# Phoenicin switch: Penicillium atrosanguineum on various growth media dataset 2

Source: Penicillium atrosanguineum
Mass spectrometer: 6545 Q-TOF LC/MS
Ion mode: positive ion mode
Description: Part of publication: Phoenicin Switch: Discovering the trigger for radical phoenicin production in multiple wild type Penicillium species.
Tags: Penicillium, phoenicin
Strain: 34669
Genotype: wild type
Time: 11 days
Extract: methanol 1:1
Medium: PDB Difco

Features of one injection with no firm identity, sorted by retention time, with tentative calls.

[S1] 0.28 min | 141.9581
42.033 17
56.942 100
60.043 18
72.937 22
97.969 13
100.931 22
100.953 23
Reads as inorganic or metal-containing ion. Estimated probability 0.80.

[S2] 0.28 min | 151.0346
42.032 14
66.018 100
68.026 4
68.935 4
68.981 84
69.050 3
Reads as inorganic or metal-containing ion. A better scan would help confirm this. Estimated probability 0.71.

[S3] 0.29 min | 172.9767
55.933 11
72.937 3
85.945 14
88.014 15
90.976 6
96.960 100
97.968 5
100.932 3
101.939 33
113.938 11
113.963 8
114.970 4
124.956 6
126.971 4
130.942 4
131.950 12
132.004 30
Reads as inorganic or metal-containing ion. Estimated probability 0.80.

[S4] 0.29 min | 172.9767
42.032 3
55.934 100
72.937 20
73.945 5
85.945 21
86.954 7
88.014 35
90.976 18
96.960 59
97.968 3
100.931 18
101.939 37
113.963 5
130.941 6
Reads as inorganic or metal-containing ion. Estimated probability 0.80.

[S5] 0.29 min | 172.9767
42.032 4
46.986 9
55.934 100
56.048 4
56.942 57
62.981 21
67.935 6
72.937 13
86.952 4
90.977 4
Reads as inorganic or metal-containing ion. Estimated probability 0.80.

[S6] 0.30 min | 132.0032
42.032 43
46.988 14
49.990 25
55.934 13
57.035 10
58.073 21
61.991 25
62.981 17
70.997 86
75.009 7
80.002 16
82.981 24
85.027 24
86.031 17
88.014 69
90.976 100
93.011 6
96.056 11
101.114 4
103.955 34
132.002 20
Reads as inorganic or metal-containing ion. A better scan would help confirm this. Estimated probability 0.78.

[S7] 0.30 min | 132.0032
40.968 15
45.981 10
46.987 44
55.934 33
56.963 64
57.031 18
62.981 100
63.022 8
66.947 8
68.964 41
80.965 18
Reads as inorganic or metal-containing ion. A better scan would help confirm this. Estimated probability 0.69.

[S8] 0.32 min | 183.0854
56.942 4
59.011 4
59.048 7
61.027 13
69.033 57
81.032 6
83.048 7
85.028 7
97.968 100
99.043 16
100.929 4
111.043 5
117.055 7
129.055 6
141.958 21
Ion formula C6H15O6+; adduct and structure open. Much of the strong signal is not assigned to this ion.

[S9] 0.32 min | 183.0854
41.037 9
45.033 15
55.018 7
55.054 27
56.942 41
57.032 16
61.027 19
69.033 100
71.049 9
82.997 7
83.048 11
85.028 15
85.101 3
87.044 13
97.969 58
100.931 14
[M+H]+ of C6H14O6; a weak lead is Mannitol, OCC(O)C(O)C(O)C(O)CO or something close to it. Estimated probability 0.61.
Structure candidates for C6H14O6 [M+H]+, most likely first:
  Mannitol, OCC(O)C(O)C(O)C(O)CO, p=61%
  hexane-1,1,2,3,4,6-hexol, OCCC(O)C(O)C(O)C(O)O, p=5%
  hexane-1,2,3,4,5,5-hexol, CC(O)(O)C(O)C(O)C(O)CO, p=4%
  hexane-1,1,2,4,5,6-hexol, OCC(O)C(O)CC(O)C(O)O, p=4%
  not listed, p=26%
Peaks:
  41.037: C3H5+
  45.033: C2H5O+
  55.018: C3H3O+
  55.054: C4H7+
  57.032: C3H5O+
  61.027: C2H5O2+
  69.033: C4H5O+
  71.049: C4H7O+
  82.997: H3O5+
  83.048: C5H7O+
  85.028: C4H5O2+
  87.044: C4H7O2+

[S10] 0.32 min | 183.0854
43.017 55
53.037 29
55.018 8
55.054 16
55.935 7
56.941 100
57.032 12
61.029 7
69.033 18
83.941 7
Ion formula C6H15O6+; adduct and structure open. Likely class: Organooxygen compounds. Estimated probability 1.00.
Peaks:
  43.017: C2H3O+
  53.037: C4H5+
  55.018: C3H3O+
  55.054: C4H7+
  57.032: C3H5O+
  61.029: C2H5O2+
  69.033: C4H5O+

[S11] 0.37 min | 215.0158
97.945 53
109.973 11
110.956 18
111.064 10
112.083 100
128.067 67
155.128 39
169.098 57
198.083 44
Ion formula C6H8NaO7+; adduct and structure open. A better scan would help confirm this. Much of the strong signal is not assigned to this ion.

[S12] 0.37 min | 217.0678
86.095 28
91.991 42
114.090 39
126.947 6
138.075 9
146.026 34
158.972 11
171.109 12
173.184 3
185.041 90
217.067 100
Neutral losses: CH4O to 185.041.

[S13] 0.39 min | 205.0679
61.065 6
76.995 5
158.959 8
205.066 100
Ion formula C6H14NaO6+; adduct and structure open. This ion alone may not settle the call.

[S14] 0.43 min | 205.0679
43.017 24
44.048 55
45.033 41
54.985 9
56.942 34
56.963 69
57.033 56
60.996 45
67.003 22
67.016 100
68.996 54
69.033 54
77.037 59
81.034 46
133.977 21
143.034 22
[M+Na]+ of C6H14O6; a weak lead is Mannitol, OCC(O)C(O)C(O)C(O)CO or something close to it. This ion alone may not settle the call. Estimated probability 0.50.
Peaks:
  43.017: C2H3O+
  45.033: C2H5O+
  57.033: C3H5O+
  67.003: H3O4+
  67.016: C2H4NaO+
  69.033: C4H5O+
  81.034: C5H5O+

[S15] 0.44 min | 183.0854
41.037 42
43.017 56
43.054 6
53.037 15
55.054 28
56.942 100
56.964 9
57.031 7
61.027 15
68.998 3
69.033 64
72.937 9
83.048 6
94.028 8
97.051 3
Ion formula C6H15O6+; adduct and structure open. Likely class: Organooxygen compounds. Estimated probability 1.00.
Peaks:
  41.037: C3H5+
  43.017: C2H3O+
  43.054: C3H7+
  53.037: C4H5+
  55.054: C4H7+
  61.027: C2H5O2+
  69.033: C4H5O+
  83.048: C5H7O+

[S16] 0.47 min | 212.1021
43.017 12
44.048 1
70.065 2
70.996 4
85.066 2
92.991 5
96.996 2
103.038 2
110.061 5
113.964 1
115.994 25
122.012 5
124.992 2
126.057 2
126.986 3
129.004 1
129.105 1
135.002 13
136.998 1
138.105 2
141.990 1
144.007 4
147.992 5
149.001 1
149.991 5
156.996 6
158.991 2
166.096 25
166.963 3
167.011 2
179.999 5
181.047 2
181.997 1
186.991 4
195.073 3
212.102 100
Ion formula C9H14N3O3+; adduct and structure open. A better scan would help confirm this.
